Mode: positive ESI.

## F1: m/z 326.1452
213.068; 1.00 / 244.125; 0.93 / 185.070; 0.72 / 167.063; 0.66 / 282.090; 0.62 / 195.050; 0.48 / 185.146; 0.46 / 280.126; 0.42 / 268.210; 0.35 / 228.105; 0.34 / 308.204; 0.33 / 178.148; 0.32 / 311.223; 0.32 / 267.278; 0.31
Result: Best ion formula, uncertain: C18H20N3O3+. A better scan would help confirm this. RT 262 s.

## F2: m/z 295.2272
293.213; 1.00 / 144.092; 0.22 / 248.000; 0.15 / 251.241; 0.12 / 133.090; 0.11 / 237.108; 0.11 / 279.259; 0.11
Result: Candidate ion formulas, none certain: C18H31O3+, score 0.46. RT 372 s.

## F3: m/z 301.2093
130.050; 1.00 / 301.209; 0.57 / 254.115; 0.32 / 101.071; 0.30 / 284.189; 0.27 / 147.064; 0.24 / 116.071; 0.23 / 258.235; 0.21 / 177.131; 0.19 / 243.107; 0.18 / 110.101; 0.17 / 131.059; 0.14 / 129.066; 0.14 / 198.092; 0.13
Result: Tentatively Gln-C10:0, CCCCCCCCCC(=O)NC(CCC(N)=O)C(=O)O or a related isomer (C15H28N2O4, [M+H]+). A better scan would help confirm this. Estimated probability 0.68. RT 257 s.
Chance of each structure for C15H28N2O4 [M+H]+: Gln-C10:0, CCCCCCCCCC(=O)NC(CCC(N)=O)C(=O)O 0.25; none of these 0.75

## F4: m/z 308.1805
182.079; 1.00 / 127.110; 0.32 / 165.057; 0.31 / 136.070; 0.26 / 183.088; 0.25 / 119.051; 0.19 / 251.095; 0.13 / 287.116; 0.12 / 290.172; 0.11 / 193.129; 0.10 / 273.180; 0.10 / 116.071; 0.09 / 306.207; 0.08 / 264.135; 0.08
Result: Neutral losses: H2O to 290.172. Tentatively Tyr-C8:0, CCCCCCCC(=O)NC(Cc1ccc(O)cc1)C(=O)O (C17H25NO4, [M+H]+). Likely class: Carboxylic acids and derivatives. Estimated probability 0.69. RT 256 s.
Chance of each structure for C17H25NO4 [M+H]+: Tyr-C8:0, CCCCCCCC(=O)NC(Cc1ccc(O)cc1)C(=O)O 0.69; none of these 0.31

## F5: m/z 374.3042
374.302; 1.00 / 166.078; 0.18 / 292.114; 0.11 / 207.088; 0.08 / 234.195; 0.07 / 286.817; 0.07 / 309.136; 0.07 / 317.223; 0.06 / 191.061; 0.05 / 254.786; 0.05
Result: Best ion formula, uncertain: C22H41NNaO2+. This ion alone may not settle the call. RT 421 s.

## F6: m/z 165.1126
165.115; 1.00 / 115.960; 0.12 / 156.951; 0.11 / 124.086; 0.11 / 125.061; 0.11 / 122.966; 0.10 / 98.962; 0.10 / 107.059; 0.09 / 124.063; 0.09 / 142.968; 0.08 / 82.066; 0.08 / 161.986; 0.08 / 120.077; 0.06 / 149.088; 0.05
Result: Best ion formula, uncertain: C8H13N4+. This ion alone may not settle the call. RT 597 s.

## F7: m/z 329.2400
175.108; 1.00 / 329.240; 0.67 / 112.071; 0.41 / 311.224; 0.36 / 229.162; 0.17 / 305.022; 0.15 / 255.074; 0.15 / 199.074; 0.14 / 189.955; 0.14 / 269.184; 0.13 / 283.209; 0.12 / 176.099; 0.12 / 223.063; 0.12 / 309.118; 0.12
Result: Composition C17H33N2O4+; not identified further. A better scan would help confirm this. RT 268 s.

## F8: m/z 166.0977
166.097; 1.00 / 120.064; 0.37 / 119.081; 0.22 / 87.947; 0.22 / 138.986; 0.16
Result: Best ion formula, uncertain: C8H12N3O+. A better scan would help confirm this. RT 446 s.

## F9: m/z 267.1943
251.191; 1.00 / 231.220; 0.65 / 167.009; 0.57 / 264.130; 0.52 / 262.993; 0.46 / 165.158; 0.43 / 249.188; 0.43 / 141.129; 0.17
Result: Neutral losses: HCl to 231.220. Fragments with one fitting formula: 141.129 C9H17O+. RT 306 s.

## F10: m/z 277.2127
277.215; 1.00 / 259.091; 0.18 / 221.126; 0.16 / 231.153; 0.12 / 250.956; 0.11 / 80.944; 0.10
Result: Best ion formula, uncertain: C16H30NaO2+. This ion alone may not settle the call. RT 445 s.

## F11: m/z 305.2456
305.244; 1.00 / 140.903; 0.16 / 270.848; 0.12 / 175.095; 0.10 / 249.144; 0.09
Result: Best ion formula, uncertain: C18H34NaO2+. This ion alone may not settle the call. RT 469 s.

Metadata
Organism or sample type: Staphylococcus epidermidis
Instrument: maXis
Preparation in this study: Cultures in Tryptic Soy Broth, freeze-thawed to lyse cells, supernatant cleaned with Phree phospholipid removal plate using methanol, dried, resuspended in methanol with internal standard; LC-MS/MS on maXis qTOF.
Medium: Tryptic Soy Broth
Material: bacterial culture supernatant extract
Setting: healthy human skin isolate
Extract: methanol
Study: Staphylococcus healthy skin isolates
MassIVE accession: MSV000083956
